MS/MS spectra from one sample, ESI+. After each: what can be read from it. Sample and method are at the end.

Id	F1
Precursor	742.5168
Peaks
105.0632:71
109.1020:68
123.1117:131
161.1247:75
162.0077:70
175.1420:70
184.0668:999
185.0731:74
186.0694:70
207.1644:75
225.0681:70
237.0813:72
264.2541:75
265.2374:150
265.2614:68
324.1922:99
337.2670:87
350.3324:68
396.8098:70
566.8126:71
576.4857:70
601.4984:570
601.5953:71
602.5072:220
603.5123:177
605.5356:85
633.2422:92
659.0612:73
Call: Mass differences fit C2H8NO4P to 601.4984. Small ions: 109.1020 C8H13+. Formula: undetermined. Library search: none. Retention time: 13.2 min.

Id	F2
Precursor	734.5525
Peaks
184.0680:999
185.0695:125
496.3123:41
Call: Best ion formula, uncertain: C43H77NO6P+. This scan alone may not settle the call. Some main peaks are unassigned, so the spectrum may be mixed. Retention time: 11.7 min.

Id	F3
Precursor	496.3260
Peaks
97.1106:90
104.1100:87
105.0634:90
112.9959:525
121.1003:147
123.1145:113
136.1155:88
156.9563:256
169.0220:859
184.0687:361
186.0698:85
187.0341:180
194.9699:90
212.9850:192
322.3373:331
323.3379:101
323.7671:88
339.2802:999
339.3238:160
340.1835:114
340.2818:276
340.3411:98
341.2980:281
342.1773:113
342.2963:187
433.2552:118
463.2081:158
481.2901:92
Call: Best ion formula, uncertain: C27H46NO7+. This spectrum alone may not be enough to confirm it. Some main peaks are unassigned, so the spectrum may be mixed. Retention time: 10.4 min.

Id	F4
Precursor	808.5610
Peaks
121.0798:101
129.0974:88
146.9769:999
161.1308:92 C12H17+
184.0682:385
359.1606:181
443.2492:82
468.1244:88
469.2131:106 C20H38O10P+
483.2344:181 C21H40O10P+
495.2308:115 C22H40O10P+
506.2016:84
507.1891:91
602.5080:112
603.5174:123
604.5206:80 C38H70NO4+
623.4777:255 C37H67O7+
624.4897:89
625.4962:236
626.4994:189
627.5126:145
747.4706:191
748.4736:115
749.4901:186 C39H74O11P+ (loss of C3H9N)
750.4935:172 C38H73NO11P+ (loss of C4H10)
751.4994:149 C39H76O11P+ (loss of C3H7N)
806.5458:203
808.5595:667 precursor
Call: Best ion formula, uncertain: C42H83NO11P+. This spectrum alone may not be enough to confirm it. (p = 0.61). Retention time: 11.0 min.
Candidates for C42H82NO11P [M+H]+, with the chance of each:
0.18 CCCCCCCCCCCCCCCC(=O)OCC(COP(=O)([O-])OCC[N+](C)(C)C)OC(=O)CCCCCCCC1OOC(CCCCCCCC)O1
0.82 other

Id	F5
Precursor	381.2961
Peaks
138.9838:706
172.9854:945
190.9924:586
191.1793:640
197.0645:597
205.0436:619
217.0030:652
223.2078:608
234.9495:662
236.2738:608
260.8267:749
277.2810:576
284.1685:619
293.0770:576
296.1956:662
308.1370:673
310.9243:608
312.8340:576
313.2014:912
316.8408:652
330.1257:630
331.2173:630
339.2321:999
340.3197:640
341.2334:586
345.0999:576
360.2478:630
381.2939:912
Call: Best ion formula, uncertain: C21H42NaO4+. Possibly formed in the source. Some main peaks are unassigned, so the spectrum may be mixed. Retention time: 11.3 min.

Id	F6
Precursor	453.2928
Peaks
109.1013:51 C8H13+
112.9980:614 CH6O4P+
169.0235:999 C4H10O5P+
170.0280:52
187.0338:124 C4H12O6P+
285.2763:45 C18H37O2+
339.2846:76 C21H39O3+
341.3008:837 C21H41O3+
342.3025:201
Call: Best ion formula, uncertain: C22H46O7P+. Another ion of the same compound would help confirm this. (p = 0.52). Retention time: 11.6 min.

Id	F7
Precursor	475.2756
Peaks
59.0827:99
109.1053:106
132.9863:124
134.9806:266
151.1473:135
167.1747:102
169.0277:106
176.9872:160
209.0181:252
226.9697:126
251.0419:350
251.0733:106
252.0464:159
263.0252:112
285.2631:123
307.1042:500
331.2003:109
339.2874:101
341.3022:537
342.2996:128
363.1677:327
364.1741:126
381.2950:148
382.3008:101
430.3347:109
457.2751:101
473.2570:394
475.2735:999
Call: Best ion formula, uncertain: C22H45NaO7P+. This scan alone may not settle the call. Retention time: 13.2 min.

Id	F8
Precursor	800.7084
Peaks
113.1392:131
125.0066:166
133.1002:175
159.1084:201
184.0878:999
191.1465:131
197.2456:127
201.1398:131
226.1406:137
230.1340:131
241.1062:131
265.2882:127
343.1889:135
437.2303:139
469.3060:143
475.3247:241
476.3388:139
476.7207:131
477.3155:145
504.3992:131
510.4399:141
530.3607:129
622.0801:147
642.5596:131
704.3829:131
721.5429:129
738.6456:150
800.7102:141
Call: Best ion formula, uncertain: C51H94NO5+. Retention time: 12.4 min.

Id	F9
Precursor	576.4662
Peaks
99.1157:56 C7H15+
105.0001:999 C3H5O2S+
105.0276:55
106.0021:97
106.9980:91 C2H3O5+
111.1181:95
113.1314:62 C8H17+
123.0118:140 C3H7O3S+
147.1193:55 C8H19S+
158.9580:58
159.0090:97 C6H7O3S+
161.1307:61 C12H17+
167.1791:57 C12H23+
169.1968:178
170.2025:98
177.0203:131 C6H9O4S+
195.0280:57
196.8589:62
232.9105:55
273.1884:108 C15H29O2S+
291.1981:109 C15H31O3S+
292.1985:83
345.2088:288
346.2111:58
349.3203:68
531.3500:60
531.4062:282 C30H59O5S+ (loss of C2H7N)
532.5276:57
Call: Likely formula C32H62O5S ([M+NH4]+, ion C32H66NO5S+). Class: Carboxylic acids and derivatives. This scan alone may not settle the call. (p = 0.90). Retention time: 13.4 min.

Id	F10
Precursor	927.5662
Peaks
134.9804:50 CH5NaO4P+
341.3054:48 C21H41O3+
473.2616:123
474.2628:44
475.2787:999
476.2814:251
477.2839:57
Call: Best ion formula, uncertain: C44H90NaO14P2+. Class: Glycerophospholipids. (p = 0.88). Retention time: 11.5 min.

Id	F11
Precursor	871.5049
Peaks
112.9984:70
120.0801:68
129.1010:70
134.9807:81 CH5NaO4P+
136.0739:75
157.0956:71
159.0904:140
169.0250:287
173.1243:52
181.1021:64
185.1235:56
200.1388:55
216.0977:50
228.1332:54
244.0954:54
284.1167:57
313.1792:53
313.2722:179 C19H37O3+
314.2727:93
339.2897:118
341.3085:66
447.2463:999
447.3046:51
448.2482:97
448.2885:55
514.3478:48
531.8051:50
686.3815:55
Call: Best ion formula, uncertain: C40H82NaO14P2+. Another ion of the same compound would help confirm this. (p = 0.61). Retention time: 10.3 min.

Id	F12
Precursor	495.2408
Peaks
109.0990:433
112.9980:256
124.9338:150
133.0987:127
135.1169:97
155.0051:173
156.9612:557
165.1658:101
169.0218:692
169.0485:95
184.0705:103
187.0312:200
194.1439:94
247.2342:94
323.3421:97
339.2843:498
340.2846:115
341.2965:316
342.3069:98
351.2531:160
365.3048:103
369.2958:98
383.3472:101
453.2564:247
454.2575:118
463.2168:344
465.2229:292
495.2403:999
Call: Mass differences fit CH4O to 463.2168. Small ions: 169.0218 C6H5N2O4+, 135.1169 C10H15+. Formula: undetermined. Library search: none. Retention time: 10.9 min.

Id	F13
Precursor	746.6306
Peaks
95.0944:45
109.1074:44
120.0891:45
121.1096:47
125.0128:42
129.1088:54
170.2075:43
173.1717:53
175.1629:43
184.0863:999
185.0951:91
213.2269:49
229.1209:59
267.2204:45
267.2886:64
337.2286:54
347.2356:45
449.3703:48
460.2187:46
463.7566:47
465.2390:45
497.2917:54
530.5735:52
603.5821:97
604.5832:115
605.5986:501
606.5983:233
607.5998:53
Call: Ranked ion formulas (unconfirmed): C46H84NO6+ (score 0.26, explains 68%). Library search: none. Retention time: 12.4 min.

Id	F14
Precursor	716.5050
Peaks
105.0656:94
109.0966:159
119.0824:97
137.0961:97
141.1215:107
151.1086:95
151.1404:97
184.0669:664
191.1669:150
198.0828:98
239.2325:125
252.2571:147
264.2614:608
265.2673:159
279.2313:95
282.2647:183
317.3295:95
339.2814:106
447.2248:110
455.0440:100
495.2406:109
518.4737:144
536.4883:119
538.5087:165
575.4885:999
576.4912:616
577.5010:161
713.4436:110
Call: Mass differences fit C2H8NO4P to 575.4885. Formula: undetermined. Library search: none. Retention time: 13.1 min.

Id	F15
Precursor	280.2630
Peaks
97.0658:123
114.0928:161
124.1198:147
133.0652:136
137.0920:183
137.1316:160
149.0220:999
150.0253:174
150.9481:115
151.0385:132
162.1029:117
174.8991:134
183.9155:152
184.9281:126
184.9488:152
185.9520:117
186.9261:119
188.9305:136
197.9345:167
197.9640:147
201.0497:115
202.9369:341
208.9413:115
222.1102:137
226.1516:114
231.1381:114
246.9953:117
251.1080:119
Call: Best ion formula, uncertain: C18H34NO+. This scan alone may not settle the call. Some main peaks are unassigned, so the spectrum may be mixed. Retention time: 10.2 min.

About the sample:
Organism or sample type: Homo sapiens
Mass spectrometer: maXis
Method: aqueous extract, maXis
Material: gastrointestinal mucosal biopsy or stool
Dataset: Human dataset
